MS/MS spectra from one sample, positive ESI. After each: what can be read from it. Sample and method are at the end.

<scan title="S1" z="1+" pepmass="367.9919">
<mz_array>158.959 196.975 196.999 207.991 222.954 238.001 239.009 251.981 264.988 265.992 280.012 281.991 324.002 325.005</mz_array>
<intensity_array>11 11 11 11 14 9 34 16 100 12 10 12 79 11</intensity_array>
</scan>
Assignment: Likely metal adduct ion. Confidence 0.78. RT 0.4 min.

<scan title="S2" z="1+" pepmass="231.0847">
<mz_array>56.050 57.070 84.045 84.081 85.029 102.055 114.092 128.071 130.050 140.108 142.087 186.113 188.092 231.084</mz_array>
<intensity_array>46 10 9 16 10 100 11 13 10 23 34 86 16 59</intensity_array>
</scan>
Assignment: By mass alone: 128.071 C6H10NO2+, 102.055 C4H8NO2+, 85.029 C4H5O2+, 84.081 C5H10N+, 84.045 C4H6NO+, 57.070 C4H9+, 56.050 C3H6N+. Commonly read as 84.081 (lysine or pipecolate immonium), though other structures fit. Formula: undetermined. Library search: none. RT 0.4 min.

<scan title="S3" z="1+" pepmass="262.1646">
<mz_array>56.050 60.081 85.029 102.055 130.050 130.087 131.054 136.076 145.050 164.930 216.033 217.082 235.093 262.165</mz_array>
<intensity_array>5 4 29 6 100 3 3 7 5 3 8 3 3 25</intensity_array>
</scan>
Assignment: Ion C12H24NO5+, likely [M+H]+ of C12H23NO5; structure open. A better scan would help confirm this. Confidence 0.70. RT 0.4 min.
Annotated peaks: 262.165: C12H24NO5+ precursor | 145.050: C6H9O4+ | 136.076: C8H10NO+ | 130.050: C5H8NO3+ | 102.055: C4H8NO2+ | 85.029: C4H5O2+ | 60.081: C3H10N+ | 56.050: C3H6N+

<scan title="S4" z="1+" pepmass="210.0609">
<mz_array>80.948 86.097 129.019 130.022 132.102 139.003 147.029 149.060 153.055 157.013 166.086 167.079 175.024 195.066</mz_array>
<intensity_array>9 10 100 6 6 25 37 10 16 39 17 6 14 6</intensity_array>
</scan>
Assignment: [M+NH4]+ of C6H8O7, probably Citric acid, O=C(O)CC(O)(CC(=O)O)C(=O)O. Likely class: Carboxylic acids and derivatives. Confidence 0.88. RT 0.4 min.
Annotated peaks: 175.024: C6H7O6+ | 157.013: C6H5O5+ | 147.029: C5H7O5+ | 129.019: C5H5O4+
Candidates for C6H8O7 [M+NH4]+, with the chance of each: Citric acid, O=C(O)CC(O)(CC(=O)O)C(=O)O: 0.88 | not listed: 0.12

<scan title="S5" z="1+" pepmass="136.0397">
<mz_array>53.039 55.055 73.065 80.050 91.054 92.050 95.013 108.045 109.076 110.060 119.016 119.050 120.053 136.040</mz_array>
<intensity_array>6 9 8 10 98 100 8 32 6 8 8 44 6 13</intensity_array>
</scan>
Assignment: Tentative composition C7H6NO2+. RT 0.4 min.

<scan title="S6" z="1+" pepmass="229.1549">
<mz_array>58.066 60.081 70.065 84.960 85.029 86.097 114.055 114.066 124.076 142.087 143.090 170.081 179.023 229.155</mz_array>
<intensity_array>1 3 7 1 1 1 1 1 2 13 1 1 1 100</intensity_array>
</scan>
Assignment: [M]+ of C11H21N2O3; best candidate, uncertain: Tmap, CC(C(=O)N1CCCC1C(=O)[O-])[N+](C)(C)C. Likely class: Carboxylic acids and derivatives. Confidence 0.70. RT 0.4 min.
Annotated peaks: 229.155: C11H21N2O3+ precursor | 170.081: C8H12NO3+ | 142.087: C7H12NO2+ | 124.076: C7H10NO+ | 114.055: C5H8NO2+ | 86.097: C5H12N+ | 85.029: C4H5O2+ | 70.065: C4H8N+ | 60.081: C3H10N+ | 58.066: C3H8N+
Candidates for C11H20N2O3 [M]+, with the chance of each: Tmap, CC(C(=O)N1CCCC1C(=O)[O-])[N+](C)(C)C: 0.70 | not listed: 0.30

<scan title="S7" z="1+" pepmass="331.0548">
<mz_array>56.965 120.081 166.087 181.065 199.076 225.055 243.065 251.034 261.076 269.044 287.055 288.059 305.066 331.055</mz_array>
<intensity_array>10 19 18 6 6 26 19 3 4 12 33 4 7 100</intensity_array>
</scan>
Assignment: Likely metal adduct ion. Confidence 0.50. RT 0.5 min.

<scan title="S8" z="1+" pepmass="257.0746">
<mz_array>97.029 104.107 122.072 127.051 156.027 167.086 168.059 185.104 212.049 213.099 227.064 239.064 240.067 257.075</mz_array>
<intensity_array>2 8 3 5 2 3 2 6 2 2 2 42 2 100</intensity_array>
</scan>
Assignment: [M+Na]+ of C8H14N2O6; best candidate, uncertain: Ethylenediaminetriacetic acid, O=C(O)CNCCN(CC(=O)O)CC(=O)O. Likely class: Carboxylic acids and derivatives. A better scan would help confirm this. Confidence 0.51. RT 0.4 min.
Annotated peaks: 257.075: C8H14N2NaO6+ precursor | 239.064: C8H12N2NaO5+ | 227.064: C7H12N2NaO5+ | 127.051: C5H7N2O2+ | 104.107: C5H14NO+
Candidates for C8H14N2O6 [M+Na]+, with the chance of each: Ethylenediaminetriacetic acid, O=C(O)CNCCN(CC(=O)O)CC(=O)O: 0.51 | not listed: 0.49

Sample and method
Source: Homo sapiens
Mass spectrometer: Q Exactive
Study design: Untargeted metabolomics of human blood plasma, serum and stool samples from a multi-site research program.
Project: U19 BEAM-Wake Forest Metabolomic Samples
